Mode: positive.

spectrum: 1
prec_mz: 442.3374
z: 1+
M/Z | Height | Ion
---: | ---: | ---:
425.3130 | 40 | 
233.1746 | 49 | C12H25O4+
216.1242 | 19 | 
202.1071 | 22 | 
201.1309 | 310 | 
175.1330 | 139 | C9H19O3+
133.0862 | 55 | C6H13O3+
133.0650 | 31 | 
123.1170 | 47 | C9H15+
117.0911 | 397 | C6H13O2+
115.0754 | 62 | C6H11O2+
102.0913 | 51 | 
101.0597 | 35 | 
89.0596 | 96 | C4H9O2+
87.0443 | 61 | C4H7O2+
81.0702 | 39 | 
59.0496 | 999 | C3H7O+
57.0340 | 123 | C3H5O+
-> Likely PPG (7), CC(O)COC(C)COC(C)COC(C)COC(C)COC(C)COC(C)CO (C21H44O8, [M+NH4]+). Likely class: Organooxygen compounds. Eluted at 3.0 min.
Structure candidates for C21H44O8 [M+NH4]+, most likely first: PPG (7), CC(O)COC(C)COC(C)COC(C)COC(C)COC(C)COC(C)CO: 82% | CC(O)COCC(C)OCC(C)OCC(C)OCC(C)OCC(C)OCC(C)O: 3% | none of these: 15%

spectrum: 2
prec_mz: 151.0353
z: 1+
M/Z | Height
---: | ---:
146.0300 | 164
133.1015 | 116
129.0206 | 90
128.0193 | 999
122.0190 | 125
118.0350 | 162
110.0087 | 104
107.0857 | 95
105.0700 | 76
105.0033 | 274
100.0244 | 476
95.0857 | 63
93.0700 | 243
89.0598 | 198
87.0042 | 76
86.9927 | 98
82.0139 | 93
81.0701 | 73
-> Likely magnesium adduct ion: MgC5H7N2O2+. Eluted at 2.7 min.

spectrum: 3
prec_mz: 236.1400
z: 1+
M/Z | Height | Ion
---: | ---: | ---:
236.1421 | 875 | C11H23ClNO2+ (precursor)
190.0464 | 27 | 
189.0433 | 129 | 
180.0786 | 24 | 
179.1067 | 33 | 
171.0331 | 80 | 
143.1265 | 23 | 
142.1228 | 999 | C8H16NO+ (C3H7ClO lost)
136.0526 | 754 | C5H11ClNO+
135.1171 | 25 | 
123.1168 | 103 | C9H15+
121.1013 | 29 | 
105.0340 | 60 | 
96.0211 | 37 | 
95.0859 | 25 | 
93.0700 | 27 | 
81.0702 | 28 | 
57.0703 | 33 | 
-> Tentative composition C11H23ClNO2+. This scan alone may not settle the call. Eluted at 2.9 min.
Structure candidates for C11H22ClNO2 [M+H]+, most likely first: CC1(C)CC(O)CC(C)(C)N1OCCCl (in silico): 10% | none of these: 90%

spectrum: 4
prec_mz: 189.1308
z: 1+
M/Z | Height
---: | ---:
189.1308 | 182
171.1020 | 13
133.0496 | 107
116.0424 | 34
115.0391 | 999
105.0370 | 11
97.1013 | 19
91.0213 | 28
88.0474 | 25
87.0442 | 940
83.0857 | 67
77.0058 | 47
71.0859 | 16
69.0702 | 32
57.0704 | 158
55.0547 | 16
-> The ion is C10H21OS+. This scan alone may not settle the call. Some main peaks are unassigned, so the spectrum may be mixed. Eluted at 2.8 min.

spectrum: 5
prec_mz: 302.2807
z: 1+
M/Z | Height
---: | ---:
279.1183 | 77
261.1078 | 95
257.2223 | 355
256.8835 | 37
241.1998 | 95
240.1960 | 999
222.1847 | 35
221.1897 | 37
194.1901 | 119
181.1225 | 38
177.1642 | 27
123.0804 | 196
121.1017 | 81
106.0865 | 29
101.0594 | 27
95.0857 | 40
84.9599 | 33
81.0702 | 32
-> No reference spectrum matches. No formula scored well. Precursor loses C2H7N to 257.2223. Eluted at 2.9 min.

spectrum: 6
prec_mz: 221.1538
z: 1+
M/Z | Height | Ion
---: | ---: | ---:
221.1545 | 424 | C14H21O2+ (precursor)
193.1585 | 999 | C13H21O+ (CO lost)
175.1486 | 84 | C13H19+ (CH2O2 lost)
175.1154 | 243 | 
175.0280 | 104 | 
163.1119 | 87 | C11H15O+ (C3H6O lost)
161.1332 | 246 | C12H17+ (C2H4O2 lost)
161.0977 | 80 | 
145.1016 | 80 | C11H13+ (C3H8O2 lost)
135.1171 | 85 | C10H15+ (C4H6O2 lost)
133.1021 | 230 | C10H13+ (C4H8O2 lost)
123.0809 | 310 | C8H11O+ (C6H10O lost)
121.1019 | 114 | C9H13+
119.0859 | 127 | C9H11+
109.1019 | 94 | C8H13+
95.0858 | 135 | C7H11+
90.9768 | 125 | 
58.0658 | 203 | 
-> The ion is C14H21O2+. This scan alone may not settle the call. Eluted at 2.8 min.

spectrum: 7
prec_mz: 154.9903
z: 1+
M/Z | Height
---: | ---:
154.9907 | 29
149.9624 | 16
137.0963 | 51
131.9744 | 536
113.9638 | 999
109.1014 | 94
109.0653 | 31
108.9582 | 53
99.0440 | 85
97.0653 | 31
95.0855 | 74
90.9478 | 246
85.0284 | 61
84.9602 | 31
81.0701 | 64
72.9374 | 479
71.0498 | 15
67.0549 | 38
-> Reads as inorganic or metal-containing ion. Eluted at 2.7 min.

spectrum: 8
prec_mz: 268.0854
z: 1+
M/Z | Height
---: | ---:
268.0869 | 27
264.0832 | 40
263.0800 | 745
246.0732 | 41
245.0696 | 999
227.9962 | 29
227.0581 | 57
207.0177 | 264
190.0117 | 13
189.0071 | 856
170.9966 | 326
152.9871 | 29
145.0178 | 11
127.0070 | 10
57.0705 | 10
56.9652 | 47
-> Reads as metal adduct ion. Eluted at 2.8 min.

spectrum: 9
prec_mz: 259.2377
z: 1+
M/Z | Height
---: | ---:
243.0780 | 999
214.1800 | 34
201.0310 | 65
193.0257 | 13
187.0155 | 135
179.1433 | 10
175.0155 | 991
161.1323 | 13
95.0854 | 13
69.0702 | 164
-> Tentative composition C14H31N2O2+. This scan alone may not settle the call. Some main peaks are unassigned, so the spectrum may be mixed. Eluted at 3.0 min.

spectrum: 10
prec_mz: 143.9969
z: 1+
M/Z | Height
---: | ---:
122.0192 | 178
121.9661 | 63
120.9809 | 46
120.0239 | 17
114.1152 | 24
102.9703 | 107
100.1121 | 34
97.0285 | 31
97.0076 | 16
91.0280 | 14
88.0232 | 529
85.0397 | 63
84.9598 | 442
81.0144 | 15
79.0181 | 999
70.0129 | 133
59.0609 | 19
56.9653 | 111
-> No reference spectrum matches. No formula scored well. Low-mass fragments fit 79.0181 C5H3O+. Eluted at 2.8 min.

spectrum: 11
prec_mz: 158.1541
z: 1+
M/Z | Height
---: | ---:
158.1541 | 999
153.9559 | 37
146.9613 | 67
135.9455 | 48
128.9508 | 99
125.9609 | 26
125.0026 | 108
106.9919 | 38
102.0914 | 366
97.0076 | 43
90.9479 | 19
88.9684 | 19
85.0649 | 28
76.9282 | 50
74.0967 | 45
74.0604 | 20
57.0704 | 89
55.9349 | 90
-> C9H20NO+; most likely C9H19NO as [M+H]+. No structure assigned. Eluted at 2.8 min.

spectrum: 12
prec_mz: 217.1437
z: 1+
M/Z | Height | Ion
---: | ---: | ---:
217.1436 | 555 | C11H21O4+ (precursor)
163.1123 | 83 | C11H15O+ (3 H2O lost)
155.0703 | 92 | C8H11O3+ (C3H10O lost)
153.1276 | 646 | C10H17O+ (CH2O2 + H2O lost)
145.1011 | 81 | C11H13+ (H8O4 lost)
135.1168 | 999 | C10H15+ (CH6O4 lost)
121.1012 | 89 | C9H13+ (C2H8O4 lost)
111.1170 | 80 | C8H15+
109.1012 | 115 | C8H13+
107.0856 | 243 | C8H11+
97.0649 | 296 | C6H9O+
95.0856 | 208 | C7H11+
93.0699 | 262 | C7H9+
83.0857 | 112 | C6H11+
81.0701 | 155 | C6H9+
79.0544 | 99 | C6H7+
71.0495 | 76 | C4H7O+
69.0703 | 518 | C5H9+
-> Likely Undecanedioic acid, O=C(O)CCCCCCCCCC(=O)O (C11H20O4, [M+H]+). Eluted at 2.9 min.
Structure candidates for C11H20O4 [M+H]+, most likely first: Undecanedioic acid, O=C(O)CCCCCCCCCC(=O)O: 86% | none of these: 14%

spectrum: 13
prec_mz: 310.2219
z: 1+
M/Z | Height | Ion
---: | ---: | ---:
164.0634 | 23 | 
163.0602 | 727 | C6H11O5+
156.0768 | 16 | 
145.0497 | 566 | C6H9O4+
127.0390 | 420 | C6H7O3+
109.0285 | 51 | C6H5O2+
99.0441 | 37 | 
97.0285 | 66 | C5H5O2+
91.0390 | 125 | C3H7O3+
87.0442 | 40 | C4H7O2+
86.0318 | 18 | 
85.0285 | 999 | C4H5O2+
81.0337 | 27 | 
73.0287 | 47 | C3H5O2+
69.0338 | 108 | C4H5O+
61.0289 | 70 | C2H5O2+
57.0340 | 30 | 
55.0183 | 19 | 
-> Tentatively Octyl beta-D-glucopyranoside, CCCCCCCCOC1OC(CO)C(O)C(O)C1O or a related isomer (C14H28O6, [M+NH4]+). Eluted at 2.8 min.

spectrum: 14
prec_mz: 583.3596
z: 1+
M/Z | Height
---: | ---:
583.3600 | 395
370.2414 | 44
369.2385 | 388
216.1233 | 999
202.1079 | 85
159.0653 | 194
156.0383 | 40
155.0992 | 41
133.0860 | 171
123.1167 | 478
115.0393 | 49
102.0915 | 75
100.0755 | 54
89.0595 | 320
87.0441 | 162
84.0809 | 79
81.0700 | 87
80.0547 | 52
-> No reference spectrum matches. Tentative formulas, best first: C30H51N2O9+, score 0.32. Low-mass fragments fit 133.0860 C6H13O3+, 123.1167 C9H15+, 102.0915 C5H12NO+, 89.0595 C4H9O2+, 87.0441 C4H7O2+, 84.0809 C5H10N+, 81.0700 C6H9+. Eluted at 2.8 min.

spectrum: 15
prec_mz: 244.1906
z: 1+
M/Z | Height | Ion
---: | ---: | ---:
227.1837 | 56 | 
226.1803 | 874 | C13H24NO2+ (H2O lost)
208.1695 | 60 | C13H22NO+ (2 H2O lost)
198.1853 | 52 | C12H24NO+ (CH2O2 lost)
188.0189 | 60 | 
187.0155 | 127 | 
181.1587 | 60 | C12H21O+ (CH5NO2 lost)
180.1747 | 289 | C12H22N+ (CH2O2 + H2O lost)
176.0189 | 360 | 
175.0155 | 999 | 
163.1482 | 157 | C12H19+ (CH7NO3 lost)
107.0855 | 67 | C8H11+
97.1012 | 62 | C7H13+
95.0855 | 79 | C7H11+
83.0856 | 90 | C6H11+
81.0700 | 100 | C6H9+
70.0735 | 67 | 
69.0702 | 270 | C5H9+
-> The ion is C13H26NO3+. Eluted at 3.0 min.

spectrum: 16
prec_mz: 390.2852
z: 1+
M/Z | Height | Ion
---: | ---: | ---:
327.2169 | 501 | C18H31O5+ (C2H9NO lost)
310.2086 | 53 | 
309.2057 | 711 | C18H29O4+ (C2H11NO2 lost)
292.1987 | 115 | 
291.1949 | 999 | C18H27O3+ (C2H13NO3 lost)
273.1848 | 315 | C18H25O2+
245.1902 | 97 | C17H25O+
195.1017 | 330 | C11H15O3+
183.1021 | 82 | C10H15O3+
177.0915 | 289 | C11H13O2+
167.0342 | 48 | C8H7O4+
165.1276 | 223 | C11H17O+
149.0964 | 99 | C10H13O+
149.0235 | 819 | C8H5O3+
147.1171 | 85 | C11H15+
89.0597 | 146 | C4H9O2+
71.0857 | 157 | C5H11+
57.0704 | 88 | C4H9+
-> C20H40NO6+; most likely C20H36O6 as [M+NH4]+. No structure assigned. Eluted at 3.0 min.

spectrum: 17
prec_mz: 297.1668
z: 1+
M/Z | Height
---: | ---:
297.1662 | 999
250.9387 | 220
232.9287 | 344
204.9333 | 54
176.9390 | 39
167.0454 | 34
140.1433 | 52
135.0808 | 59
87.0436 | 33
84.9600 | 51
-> Reads as inorganic or metal-containing ion. Eluted at 2.8 min.

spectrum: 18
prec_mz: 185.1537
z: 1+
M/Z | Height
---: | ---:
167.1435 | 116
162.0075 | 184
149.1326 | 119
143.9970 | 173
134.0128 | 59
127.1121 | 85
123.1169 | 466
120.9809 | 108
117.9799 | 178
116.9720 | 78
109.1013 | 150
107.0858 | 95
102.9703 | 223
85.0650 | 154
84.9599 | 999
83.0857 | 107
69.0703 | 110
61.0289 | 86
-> C11H21O2+; most likely C11H20O2 as [M+H]+. No structure assigned. Some main peaks are unassigned, so the spectrum may be mixed. Eluted at 3.0 min.

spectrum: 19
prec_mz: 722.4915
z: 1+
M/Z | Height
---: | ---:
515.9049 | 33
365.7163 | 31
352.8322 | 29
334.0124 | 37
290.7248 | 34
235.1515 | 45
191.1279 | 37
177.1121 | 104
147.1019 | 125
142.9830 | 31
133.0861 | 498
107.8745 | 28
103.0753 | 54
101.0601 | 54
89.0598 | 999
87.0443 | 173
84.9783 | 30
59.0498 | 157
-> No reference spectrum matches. No formula scored well. Low-mass fragments fit 147.1019 C7H15O3+, 133.0861 C6H13O3+, 101.0601 C5H9O2+, 89.0598 C4H9O2+, 87.0443 C4H7O2+, 59.0498 C3H7O+. Eluted at 2.8 min.

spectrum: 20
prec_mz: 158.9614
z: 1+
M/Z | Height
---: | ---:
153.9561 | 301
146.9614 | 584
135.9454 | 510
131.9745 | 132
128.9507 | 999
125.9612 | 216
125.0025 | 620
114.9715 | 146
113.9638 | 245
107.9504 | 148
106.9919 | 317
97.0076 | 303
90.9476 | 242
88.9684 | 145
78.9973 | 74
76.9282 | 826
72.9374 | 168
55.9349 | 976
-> Reads as inorganic or metal-containing ion. Eluted at 2.9 min.

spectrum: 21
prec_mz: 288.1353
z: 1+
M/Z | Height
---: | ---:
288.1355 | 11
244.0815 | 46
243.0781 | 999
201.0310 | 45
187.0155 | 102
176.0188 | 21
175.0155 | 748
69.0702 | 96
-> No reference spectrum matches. Tentative formulas, best first: C13H23NO4P+, score 0.09. Precursor loses C2H7N to 243.0781. Low-mass fragments fit 69.0702 C5H9+. Eluted at 3.0 min.

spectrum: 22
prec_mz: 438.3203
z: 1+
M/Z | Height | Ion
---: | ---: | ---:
438.3214 | 999 | C25H44NO5+ (precursor)
339.2361 | 54 | 
338.2321 | 639 | C19H32NO4+
298.2010 | 256 | C16H28NO4+
285.7546 | 12 | 
248.7465 | 13 | 
218.0580 | 11 | 
195.1374 | 77 | C12H19O2+
123.1166 | 17 | 
89.0596 | 14 | 
87.0444 | 13 | 
84.0807 | 12 | 
83.0857 | 18 | 
81.0697 | 11 | 
80.9480 | 12 | 
75.0802 | 10 | 
62.0604 | 12 | 
-> Tentative composition C25H44NO5+. This scan alone may not settle the call. Eluted at 3.0 min.

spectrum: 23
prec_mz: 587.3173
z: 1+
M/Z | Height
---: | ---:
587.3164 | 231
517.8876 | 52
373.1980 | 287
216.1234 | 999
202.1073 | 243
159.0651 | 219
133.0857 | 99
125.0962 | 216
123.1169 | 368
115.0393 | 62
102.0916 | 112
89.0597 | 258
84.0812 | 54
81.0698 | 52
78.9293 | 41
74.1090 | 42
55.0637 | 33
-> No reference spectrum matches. Tentative formulas, best first: C28H47N2O11+, score 0.27. Low-mass fragments fit 125.0962 C8H13O+, 123.1169 C9H15+, 115.0393 C5H7O3+, 102.0916 C5H12NO+, 89.0597 C4H9O2+, 84.0812 C5H10N+, 81.0698 C6H9+. Eluted at 2.9 min.

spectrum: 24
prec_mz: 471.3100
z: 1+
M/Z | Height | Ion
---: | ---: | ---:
471.3063 | 999 | C24H43N2O7+ (precursor)
372.2211 | 34 | 
371.2178 | 543 | C18H31N2O6+
331.1870 | 146 | C15H27N2O6+
324.2168 | 212 | C18H30NO4+
284.1855 | 33 | C15H26NO4+
216.1232 | 69 | C10H18NO4+
202.1073 | 335 | C9H16NO4+
162.0763 | 158 | C6H12NO4+
133.0854 | 80 | 
125.0963 | 29 | C8H13O+
123.1169 | 282 | C9H15+
89.0597 | 163 | 
85.0649 | 32 | C5H9O+
84.0811 | 67 | C5H10N+
84.0447 | 118 | C4H6NO+
81.0700 | 82 | C6H9+
59.0496 | 75 | C3H7O+
-> Tentative composition C24H43N2O7+. Eluted at 3.0 min.

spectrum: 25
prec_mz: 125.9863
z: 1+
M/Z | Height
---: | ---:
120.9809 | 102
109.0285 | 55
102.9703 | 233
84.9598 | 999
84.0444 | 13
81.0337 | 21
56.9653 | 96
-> Likely calcium adduct ion: CaC3H4NO2+. Eluted at 2.8 min.

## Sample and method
Source given for the study: environmental samples
Instrument: Q Exactive
Preparation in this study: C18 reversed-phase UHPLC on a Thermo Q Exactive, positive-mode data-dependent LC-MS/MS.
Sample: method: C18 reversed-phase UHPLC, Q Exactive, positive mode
Data set: EMP 500 Metabolomics
Keywords: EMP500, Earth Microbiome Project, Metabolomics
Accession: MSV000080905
